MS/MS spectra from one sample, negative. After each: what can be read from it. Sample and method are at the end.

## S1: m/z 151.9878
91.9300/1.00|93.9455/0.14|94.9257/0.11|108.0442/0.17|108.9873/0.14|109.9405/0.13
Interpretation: Likely inorganic or metal-containing ion. RT 5.2 min. CE 21.5.

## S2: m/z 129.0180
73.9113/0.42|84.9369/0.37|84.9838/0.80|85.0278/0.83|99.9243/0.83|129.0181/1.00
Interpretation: Likely inorganic or metal-containing ion. The spectrum may be mixed. RT 5.2 min. CE 21.5.

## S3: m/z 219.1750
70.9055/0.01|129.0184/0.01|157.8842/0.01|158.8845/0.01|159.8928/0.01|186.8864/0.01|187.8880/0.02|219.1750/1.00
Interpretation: Likely inorganic or metal-containing ion. This scan alone may not settle the call. RT 5.2 min. CE 21.5.

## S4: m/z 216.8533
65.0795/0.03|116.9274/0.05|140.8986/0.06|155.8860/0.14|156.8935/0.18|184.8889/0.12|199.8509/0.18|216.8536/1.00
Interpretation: Likely inorganic or metal-containing ion. RT 5.2 min. CE 21.5.

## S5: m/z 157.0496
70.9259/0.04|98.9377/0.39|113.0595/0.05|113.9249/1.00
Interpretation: Likely inorganic or metal-containing ion. The spectrum may be mixed. RT 5.2 min. CE 21.5.

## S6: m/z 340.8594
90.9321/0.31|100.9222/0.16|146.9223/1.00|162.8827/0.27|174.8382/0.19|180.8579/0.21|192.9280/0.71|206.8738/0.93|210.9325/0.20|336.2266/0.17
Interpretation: Likely inorganic or metal-containing ion. RT 5.2 min. CE 21.5.

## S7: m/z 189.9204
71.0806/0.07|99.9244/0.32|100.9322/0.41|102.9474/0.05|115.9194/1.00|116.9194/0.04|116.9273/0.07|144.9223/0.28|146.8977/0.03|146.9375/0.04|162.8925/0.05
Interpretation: Likely inorganic or metal-containing ion. RT 5.2 min. CE 21.5.

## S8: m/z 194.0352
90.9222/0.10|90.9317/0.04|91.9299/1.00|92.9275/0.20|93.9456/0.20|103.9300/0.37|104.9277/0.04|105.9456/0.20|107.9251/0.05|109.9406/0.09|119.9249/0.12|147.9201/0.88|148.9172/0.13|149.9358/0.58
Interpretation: Likely inorganic or metal-containing ion. The spectrum may be mixed. RT 5.2 min. CE 21.5.

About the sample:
Organism or sample type: Solanum lycopersicum
Mass spectrometer: Thermo Q Exactive Plus Orbitrap
Sample: treatment: control (no waterlogging); method: C30 reversed phase, negative mode; strain: Moneymaker; extract: isopropanol/chloroform/methanol lipid extraction; material: roots
Dataset: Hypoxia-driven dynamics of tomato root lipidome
